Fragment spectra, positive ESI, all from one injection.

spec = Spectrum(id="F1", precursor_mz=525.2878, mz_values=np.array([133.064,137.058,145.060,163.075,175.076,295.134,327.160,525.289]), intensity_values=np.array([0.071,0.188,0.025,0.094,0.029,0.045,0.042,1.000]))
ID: [M+Na]+ of C22H46O12, probably undecaethylene glycol, OCCOCCOCCOCCOCCOCCOCCOCCOCCOCCOCCO. Likely class: Organooxygen compounds. Another ion of the same compound would help confirm this. (p = 0.81). Elutes at 3.7 min.
Peak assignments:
- 525.289: precursor
- 175.076: C11H11O2+
- 163.075: C10H11O2+
- 133.064: C9H9O+

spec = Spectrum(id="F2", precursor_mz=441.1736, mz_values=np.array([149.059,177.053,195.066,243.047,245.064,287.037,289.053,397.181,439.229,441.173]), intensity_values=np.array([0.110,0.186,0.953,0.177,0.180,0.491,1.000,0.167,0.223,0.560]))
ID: Tentative composition C19H30NaO10+. (p = 0.54). Elutes at 3.9 min.
Peak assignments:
- 441.173: precursor
- 397.181: C18H30NaO8+ (loss of CO2)
- 289.053: C9H14NaO9+
- 287.037: C9H12NaO9+
- 245.064: C8H14NaO7+
- 243.047: C8H12NaO7+
- 195.066: C10H11O4+
- 177.053: C10H9O3+
- 149.059: C9H9O2+

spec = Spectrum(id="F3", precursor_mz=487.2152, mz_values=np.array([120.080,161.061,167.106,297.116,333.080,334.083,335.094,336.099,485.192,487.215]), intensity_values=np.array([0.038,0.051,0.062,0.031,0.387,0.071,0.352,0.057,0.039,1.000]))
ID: [M+Na]+ of C21H36O11; a weak lead is C=CC(C)(CCC=C(C)CO)OC1OC(COC2OCC(O)(CO)C2O)C(O)C(O)C1O or something close to it. Likely class: Fatty Acyls. (p = 0.51). Elutes at 3.6 min.
Structure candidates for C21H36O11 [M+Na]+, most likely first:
- 0.14 C=CC(C)(CCC=C(C)CO)OC1OC(COC2OCC(O)C(O)C2O)C(O)C(O)C1O
- 0.05 C=CC(C)(CCC=C(C)CO)OC1OC(COC2OCC(O)(CO)C2O)C(O)C(O)C1O
- 0.81 something else
Peak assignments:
- 487.215: precursor
- 335.094: C11H20NaO10+
- 297.116: C11H21O9+
- 167.106: C10H15O2+

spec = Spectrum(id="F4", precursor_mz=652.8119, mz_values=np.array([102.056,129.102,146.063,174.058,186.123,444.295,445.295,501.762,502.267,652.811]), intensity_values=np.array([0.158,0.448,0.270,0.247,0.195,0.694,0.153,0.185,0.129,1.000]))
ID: Fragments with one fitting formula: 102.056 C4H8NO2+. Elutes at 3.6 min.

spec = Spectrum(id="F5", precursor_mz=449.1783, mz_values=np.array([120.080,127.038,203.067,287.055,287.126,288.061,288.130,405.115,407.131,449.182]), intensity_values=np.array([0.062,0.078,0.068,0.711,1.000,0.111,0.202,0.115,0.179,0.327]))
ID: C21H30NaO9+; most likely C21H30O9 as [M+Na]+. No structure assigned. (p = 0.84). Elutes at 3.8 min.
Peak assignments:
- 449.182: precursor
- 407.131: C18H24NaO9+ (loss of C3H6)
- 405.115: C18H22NaO9+ (loss of C3H8)
- 287.126: C15H20NaO4+
- 203.067: C10H12NaO3+

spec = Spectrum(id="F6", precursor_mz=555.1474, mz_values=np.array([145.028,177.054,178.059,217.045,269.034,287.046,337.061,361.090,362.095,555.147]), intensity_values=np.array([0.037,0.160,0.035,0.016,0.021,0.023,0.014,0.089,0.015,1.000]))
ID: C26H28NaO12+; most likely C26H28O12 as [M+Na]+. No structure assigned. (p = 0.89). Elutes at 4.3 min.
Structure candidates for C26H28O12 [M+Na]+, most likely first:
- 0.11 COc1cc(C=CC(=O)OC2C(O)C(O)C(OC(=O)C=Cc3ccc(O)c(OC)c3)C(O)C2O)ccc1O
- 0.07 COc1cc(C=CC(=O)OC2C(O)C(O)C(O)C(O)C2OC(=O)C=Cc2ccc(O)c(OC)c2)ccc1O
- 0.04 COc1cc(C=CC(=O)OC2C(O)C(O)C(O)C(OC(=O)C=Cc3ccc(O)c(OC)c3)C2O)ccc1O
- 0.78 something else
Peak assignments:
- 555.147: precursor
- 177.054: C10H9O3+
- 145.028: C9H5O2+

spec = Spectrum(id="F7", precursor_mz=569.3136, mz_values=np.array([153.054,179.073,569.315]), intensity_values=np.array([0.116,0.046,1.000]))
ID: [M+Na]+ of C24H50O13, probably dodecaethylene glycol, OCCOCCOCCOCCOCCOCCOCCOCCOCCOCCOCCOCCO. Likely class: Organooxygen compounds. Another ion of the same compound would help confirm this. (p = 0.86). Elutes at 3.8 min.
Peak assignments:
- 569.315: precursor
- 153.054: C8H9O3+

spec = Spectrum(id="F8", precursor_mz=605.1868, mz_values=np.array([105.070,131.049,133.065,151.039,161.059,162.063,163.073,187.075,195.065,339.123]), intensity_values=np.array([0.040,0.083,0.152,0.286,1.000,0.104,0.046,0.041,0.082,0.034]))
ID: Tentative composition C29H33O14+. (p = 0.74). Elutes at 3.9 min.
Peak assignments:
- 195.065: C10H11O4+
- 187.075: C12H11O2+
- 161.059: C10H9O2+
- 151.039: C8H7O3+
- 133.065: C9H9O+
- 131.049: C9H7O+

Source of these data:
Source given for the study: food metagenome
Instrument: maXis
Preparation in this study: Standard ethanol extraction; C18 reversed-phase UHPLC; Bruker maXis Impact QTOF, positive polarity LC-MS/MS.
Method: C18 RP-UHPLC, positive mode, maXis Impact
Extract: ethanol
Material: purple carrot
Project: GFOP - Food - Plate20 fruit/veg
